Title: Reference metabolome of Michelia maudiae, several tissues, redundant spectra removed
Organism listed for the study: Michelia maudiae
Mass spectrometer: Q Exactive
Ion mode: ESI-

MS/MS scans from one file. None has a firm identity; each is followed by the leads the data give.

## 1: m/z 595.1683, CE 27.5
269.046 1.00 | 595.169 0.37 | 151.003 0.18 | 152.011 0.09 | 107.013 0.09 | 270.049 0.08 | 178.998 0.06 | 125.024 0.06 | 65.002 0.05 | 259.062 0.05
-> No confident match or formula.

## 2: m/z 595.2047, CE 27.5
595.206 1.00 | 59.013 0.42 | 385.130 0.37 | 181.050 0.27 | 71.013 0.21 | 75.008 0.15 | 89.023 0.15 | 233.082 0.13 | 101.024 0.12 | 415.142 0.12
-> Ion C28H35O14-, likely [M-H]- of C28H36O14; structure open.
Annotated peaks: 181.050: C9H9O4-; 233.082: C13H13O4-; 385.130: C21H21O7-; 415.142: C22H23O8-; 595.206: C28H35O14- precursor

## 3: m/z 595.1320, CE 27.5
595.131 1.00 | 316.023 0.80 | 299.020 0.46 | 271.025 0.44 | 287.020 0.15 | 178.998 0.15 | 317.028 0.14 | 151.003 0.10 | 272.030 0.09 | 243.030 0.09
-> Tentatively CC1OC(Oc2c(-c3cc(O)c(O)c(O)c3)oc3cc(O)cc(O)c3c2=O)C(OC2OCC(O)C(O)C2O)C(O)C1O or a related isomer (C26H28O16, [M-H]-).
Annotated peaks: 243.030: C13H7O5-; 316.023: C15H8O8-•; 595.131: C26H27O16- precursor

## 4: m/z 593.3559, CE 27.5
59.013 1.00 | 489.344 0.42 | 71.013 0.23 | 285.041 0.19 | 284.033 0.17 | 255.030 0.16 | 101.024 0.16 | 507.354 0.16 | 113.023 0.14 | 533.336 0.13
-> Precursor loses C2H4O2 to 533.336. Ranked ion formulas (unconfirmed): C30H49N4O8- 0.23.

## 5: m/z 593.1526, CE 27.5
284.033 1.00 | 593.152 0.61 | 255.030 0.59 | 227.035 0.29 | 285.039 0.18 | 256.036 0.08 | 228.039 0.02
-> Tentatively kaempferol-3-O-rutinoside, CC1OC(OCC2OC(Oc3c(-c4ccc(O)cc4)oc4cc(O)cc(O)c4c3=O)C(O)C(O)C2O)C(O)C(O)C1O or a related isomer (C27H30O15, [M-H]-).
Annotated peaks: 227.035: C13H7O4-; 284.033: C15H8O6-•; 593.152: C27H29O15- precursor
Possible structures for C27H30O15 [M-H]- (probability): kaempferol-3-O-rutinoside, CC1OC(OCC2OC(Oc3c(-c4ccc(O)cc4)oc4cc(O)cc(O)c4c3=O)C(O)C(O)C2O)C(O)C(O)C1O, p=0.66; Kaempferol-3-O-glucoside-3''-rhamnoside, CC1OC(OC2C(O)C(CO)OC(Oc3c(-c4ccc(O)cc4)oc4cc(O)cc(O)c4c3=O)C2O)C(O)C(O)C1O, p=0.03; Kaempferol-7-O-neohesperidoside, CC1OC(OC2C(Oc3c(-c4ccc(O)cc4)oc4cc(O)cc(O)c4c3=O)OC(CO)C(O)C2O)C(O)C(O)C1O, p=0.03; none of these, p=0.28

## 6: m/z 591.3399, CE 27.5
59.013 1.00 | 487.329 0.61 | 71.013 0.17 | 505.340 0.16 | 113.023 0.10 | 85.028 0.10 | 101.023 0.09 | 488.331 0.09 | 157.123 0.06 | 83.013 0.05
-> Precursor loses C3H2O3 to 505.340. Ranked ion formulas (unconfirmed): C30H47N4O8- 0.16.

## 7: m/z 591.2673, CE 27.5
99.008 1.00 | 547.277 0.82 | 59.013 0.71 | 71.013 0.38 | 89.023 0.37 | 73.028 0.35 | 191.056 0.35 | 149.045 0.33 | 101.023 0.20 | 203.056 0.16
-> Precursor loses CO2 to 547.277. Ranked ion formulas (unconfirmed): C28H39N4O10- 0.10.

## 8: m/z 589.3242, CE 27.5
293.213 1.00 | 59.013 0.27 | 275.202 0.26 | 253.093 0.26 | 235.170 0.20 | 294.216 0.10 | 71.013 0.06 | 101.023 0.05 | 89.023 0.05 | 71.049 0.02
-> A weak lead: MGMG 19:3;O, C28H48O10, [M+HCOO]-.
Annotated peaks: 235.170: C15H23O2-; 253.093: C9H17O8-; 275.202: C18H27O2-; 293.213: C18H29O3-

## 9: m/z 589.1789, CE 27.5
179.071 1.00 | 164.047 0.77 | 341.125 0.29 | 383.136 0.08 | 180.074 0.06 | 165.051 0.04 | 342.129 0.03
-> Ion C25H33O16-, likely [M-H]- of C25H34O16; structure open. Class: Organooxygen compounds.
Annotated peaks: 164.047: C9H8O3-•; 179.071: C10H11O3-; 341.125: C16H21O8-; 383.136: C18H23O9-

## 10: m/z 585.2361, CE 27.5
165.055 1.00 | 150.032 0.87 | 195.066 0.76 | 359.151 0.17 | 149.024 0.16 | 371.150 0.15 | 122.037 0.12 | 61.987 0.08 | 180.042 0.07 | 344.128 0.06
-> Tentatively COc1cc(C(O)C(CO)Oc2c(OC)cc(C3Oc4c(OC)cc(CCCO)cc4C3CO)cc2OC)ccc1O or a related isomer (C31H38O11, [M-H]-).
Annotated peaks: 122.037: C7H6O2-•; 149.024: C8H5O3-; 150.032: C8H6O3-•; 165.055: C9H9O3-; 195.066: C10H11O4-; 359.151: C20H23O6-; 371.150: C21H23O6-
Possible structures for C31H38O11 [M-H]- (probability): COc1cc(C(O)C(CO)Oc2c(OC)cc(C3Oc4c(OC)cc(CCCO)cc4C3CO)cc2OC)ccc1O, p=0.28; none of these, p=0.72

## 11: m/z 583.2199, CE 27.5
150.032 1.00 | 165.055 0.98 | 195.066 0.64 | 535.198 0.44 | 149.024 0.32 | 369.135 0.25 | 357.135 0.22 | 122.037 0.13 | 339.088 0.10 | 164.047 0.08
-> Tentatively buddlenol B, COc1cc(C(O)C(CO)Oc2c(OC)cc(C3Oc4c(OC)cc(C=CCO)cc4C3CO)cc2OC)ccc1O or a related isomer (C31H36O11, [M-H]-).
Annotated peaks: 122.037: C7H6O2-•; 149.024: C8H5O3-; 150.032: C8H6O3-•; 165.055: C9H9O3-; 195.066: C10H11O4-; 339.088: C19H15O6-; 357.135: C20H21O6-; 369.135: C21H21O6-; 535.198: C30H31O9- loss of CH4O2
Possible structures for C31H36O11 [M-H]- (probability): buddlenol B, COc1cc(C(O)C(CO)Oc2c(OC)cc(C3Oc4c(OC)cc(C=CCO)cc4C3CO)cc2OC)ccc1O, p=0.35; Ficusesquilignan A, COc1cc(C(O)C(CO)Oc2ccc(C3OCC4C(c5cc(OC)c(O)c(OC)c5)OCC34)cc2OC)ccc1O, p=0.03; none of these, p=0.62

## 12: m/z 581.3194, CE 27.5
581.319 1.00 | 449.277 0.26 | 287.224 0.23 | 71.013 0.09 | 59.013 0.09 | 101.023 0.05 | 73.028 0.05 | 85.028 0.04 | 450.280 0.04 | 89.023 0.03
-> Precursor loses C5H8O4 to 449.277. Ranked ion formulas (unconfirmed): C28H45N4O9- 0.33.

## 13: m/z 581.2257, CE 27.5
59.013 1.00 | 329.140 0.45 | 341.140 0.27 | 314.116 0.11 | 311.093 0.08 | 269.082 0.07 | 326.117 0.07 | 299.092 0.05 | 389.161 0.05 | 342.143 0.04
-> Ion formula probably C28H37O13-.

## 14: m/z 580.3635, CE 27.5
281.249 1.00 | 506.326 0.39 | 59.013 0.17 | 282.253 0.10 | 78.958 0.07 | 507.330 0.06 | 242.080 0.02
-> A weak lead: LPC 18:1, C26H52NO7P, [M+CH3COO]-.
Annotated peaks: 281.249: C18H33O2-; 506.326: C25H49NO7P- loss of C3H6O2

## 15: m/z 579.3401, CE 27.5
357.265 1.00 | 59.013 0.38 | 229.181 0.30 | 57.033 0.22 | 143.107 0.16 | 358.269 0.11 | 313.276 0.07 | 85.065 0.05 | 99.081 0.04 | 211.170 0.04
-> Ranked ion formulas (unconfirmed): C29H47N4O8- 0.17.

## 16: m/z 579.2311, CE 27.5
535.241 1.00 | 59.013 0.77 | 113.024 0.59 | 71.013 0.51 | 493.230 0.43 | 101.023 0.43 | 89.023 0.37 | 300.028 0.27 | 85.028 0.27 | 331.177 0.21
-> Precursor loses CO2 to 535.241, C3H2O3 to 493.230. Ranked ion formulas (unconfirmed): C26H35N4O11- 0.09.

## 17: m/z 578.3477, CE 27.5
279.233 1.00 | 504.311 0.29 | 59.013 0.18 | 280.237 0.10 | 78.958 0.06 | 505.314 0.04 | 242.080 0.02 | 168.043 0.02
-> A weak lead: LPC 18:2, C26H50NO7P, [M+CH3COO]-.
Annotated peaks: 279.233: C18H31O2-; 504.311: C25H47NO7P- loss of C3H6O2

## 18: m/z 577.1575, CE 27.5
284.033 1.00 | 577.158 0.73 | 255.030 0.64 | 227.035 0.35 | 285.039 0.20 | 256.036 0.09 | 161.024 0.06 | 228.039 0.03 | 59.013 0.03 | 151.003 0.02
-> Tentatively CC1OC(OC2C(Oc3c(-c4ccc(O)cc4)oc4cc(O)cc(O)c4c3=O)OC(C)C(O)C2O)C(O)C(O)C1O or a related isomer (C27H30O14, [M-H]-).
Annotated peaks: 161.024: C9H5O3-; 227.035: C13H7O4-; 284.033: C15H8O6-•; 577.158: C27H29O14- precursor
Possible structures for C27H30O14 [M-H]- (probability): CC1OC(OC2C(Oc3c(-c4ccc(O)cc4)oc4cc(O)cc(O)c4c3=O)OC(C)C(O)C2O)C(O)C(O)C1O, p=0.18; none of these, p=0.82

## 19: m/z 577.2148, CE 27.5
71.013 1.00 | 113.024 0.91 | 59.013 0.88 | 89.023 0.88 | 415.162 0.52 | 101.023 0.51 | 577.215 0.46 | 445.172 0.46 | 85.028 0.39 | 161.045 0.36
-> Precursor loses C5H8O4 to 445.172, C6H10O5 to 415.162.

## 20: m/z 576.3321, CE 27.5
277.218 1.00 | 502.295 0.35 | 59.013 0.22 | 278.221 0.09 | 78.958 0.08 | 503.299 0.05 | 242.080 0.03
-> Ion C28H51NO9P-, likely [M+CH3COO]- of C26H48NO7P; structure open.
Annotated peaks: 277.218: C18H29O2-; 502.295: C25H45NO7P- loss of C3H6O2

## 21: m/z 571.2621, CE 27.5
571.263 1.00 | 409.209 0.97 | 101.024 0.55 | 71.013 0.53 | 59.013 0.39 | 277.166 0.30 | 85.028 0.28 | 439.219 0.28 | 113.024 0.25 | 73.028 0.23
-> Precursor loses C5H8O4 to 439.219, C6H10O5 to 409.209. Ranked ion formulas (unconfirmed): C25H39N4O11- 0.13.

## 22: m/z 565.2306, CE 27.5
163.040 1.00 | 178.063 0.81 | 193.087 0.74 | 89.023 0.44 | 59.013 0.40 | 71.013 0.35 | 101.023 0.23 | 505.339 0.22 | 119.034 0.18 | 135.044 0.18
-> Ranked ion formulas (unconfirmed): C29H33N4O8- 0.10.

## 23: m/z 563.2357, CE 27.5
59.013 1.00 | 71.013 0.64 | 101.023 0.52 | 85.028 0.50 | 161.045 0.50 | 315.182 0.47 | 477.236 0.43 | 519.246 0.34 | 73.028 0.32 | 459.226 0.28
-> Precursor loses CO2 to 519.246, C3H2O3 to 477.236.

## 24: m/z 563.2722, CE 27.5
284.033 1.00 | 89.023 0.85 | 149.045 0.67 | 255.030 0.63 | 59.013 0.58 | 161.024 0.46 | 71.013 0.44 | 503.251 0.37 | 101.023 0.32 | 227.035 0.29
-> Ion C26H43O13-, likely [M+CH3COO]- of C24H40O11; structure open.
Annotated peaks: 149.045: C5H9O5-; 161.024: C9H5O3-; 227.035: C13H7O4-; 284.033: C15H8O6-•; 503.251: C24H39O11- loss of C2H4O2

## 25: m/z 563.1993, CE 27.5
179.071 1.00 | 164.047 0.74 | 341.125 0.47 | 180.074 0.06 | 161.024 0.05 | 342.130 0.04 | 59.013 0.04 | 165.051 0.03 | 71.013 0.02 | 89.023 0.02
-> Ion formula probably C24H35O15-.
Annotated peaks: 161.024: C9H5O3-; 164.047: C9H8O3-•; 179.071: C10H11O3-; 341.125: C16H21O8-

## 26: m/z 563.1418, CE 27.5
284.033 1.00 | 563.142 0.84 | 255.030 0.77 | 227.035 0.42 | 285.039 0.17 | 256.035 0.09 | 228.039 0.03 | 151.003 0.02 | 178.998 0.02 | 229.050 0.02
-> Tentatively CC1OC(OC2C(Oc3c(-c4ccc(O)cc4)oc4cc(O)cc(O)c4c3=O)OCC(O)C2O)C(O)C(O)C1O or a related isomer (C26H28O14, [M-H]-).
Annotated peaks: 227.035: C13H7O4-; 284.033: C15H8O6-•; 563.142: C26H27O14- precursor
Possible structures for C26H28O14 [M-H]- (probability): Artabotryside B, CC1OC(OC2C(Oc3c(-c4ccc(O)cc4)oc4cc(O)cc(O)c4c3=O)OC(CO)C2O)C(O)C(O)C1O, p=0.30; CC1OC(OC2C(Oc3c(-c4ccc(O)cc4)oc4cc(O)cc(O)c4c3=O)OCC(O)C2O)C(O)C(O)C1O, p=0.08; none of these, p=0.62

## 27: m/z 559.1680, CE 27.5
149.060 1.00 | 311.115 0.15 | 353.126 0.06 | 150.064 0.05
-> Ion C24H31O15-, likely [M-H]- of C24H32O15; structure open.
Annotated peaks: 149.060: C9H9O2-; 311.115: C15H19O7-

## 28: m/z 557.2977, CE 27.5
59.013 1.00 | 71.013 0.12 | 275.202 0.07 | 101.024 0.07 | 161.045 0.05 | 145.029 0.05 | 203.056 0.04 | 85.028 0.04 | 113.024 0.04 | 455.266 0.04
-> Ranked ion formulas (unconfirmed): C29H41N4O7- 0.20.

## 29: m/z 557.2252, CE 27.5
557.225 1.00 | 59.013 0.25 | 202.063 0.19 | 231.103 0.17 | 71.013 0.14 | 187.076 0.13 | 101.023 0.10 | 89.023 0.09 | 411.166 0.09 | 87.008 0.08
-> Ranked ion formulas (unconfirmed): C27H33N4O9- 0.10.

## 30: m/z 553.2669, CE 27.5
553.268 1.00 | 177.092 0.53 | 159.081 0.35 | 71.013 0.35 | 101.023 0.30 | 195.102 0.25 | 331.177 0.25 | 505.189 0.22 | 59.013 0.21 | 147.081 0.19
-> Ranked ion formulas (unconfirmed): C29H37N4O7- 0.11.

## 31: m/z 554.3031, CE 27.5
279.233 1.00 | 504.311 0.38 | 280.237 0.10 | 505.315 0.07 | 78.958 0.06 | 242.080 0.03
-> Likely the lipid LPC 18:2 (C26H50NO7P, [M+Cl]-).
Annotated peaks: 279.233: C18H31O2-

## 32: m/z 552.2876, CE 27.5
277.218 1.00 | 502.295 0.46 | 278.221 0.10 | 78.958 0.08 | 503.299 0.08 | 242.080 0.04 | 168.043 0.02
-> A weak lead: LPC 18:3, C26H48NO7P, [M+Cl]-.
Annotated peaks: 277.218: C18H29O2-

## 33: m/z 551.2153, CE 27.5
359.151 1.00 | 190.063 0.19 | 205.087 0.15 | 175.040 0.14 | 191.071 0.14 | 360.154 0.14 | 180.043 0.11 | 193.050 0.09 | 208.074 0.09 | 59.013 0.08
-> Tentatively COc1cc(CC2COC(c3cc(OC)c(OC4OC(CO)C(O)C(O)C4O)c(OC)c3)C2CO)ccc1O or a related isomer (C27H36O12, [M-H]-).
Annotated peaks: 175.040: C10H7O3-; 180.043: C9H8O4-•; 190.063: C11H10O3-•; 191.071: C11H11O3-; 193.050: C10H9O4-; 205.087: C12H13O3-; 359.151: C20H23O6-

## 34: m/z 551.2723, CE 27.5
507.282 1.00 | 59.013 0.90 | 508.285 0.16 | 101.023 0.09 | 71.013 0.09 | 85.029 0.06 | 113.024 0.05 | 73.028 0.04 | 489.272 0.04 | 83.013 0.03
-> Precursor loses CO2 to 507.282. Ranked ion formulas (unconfirmed): C26H39N4O9- 0.09.
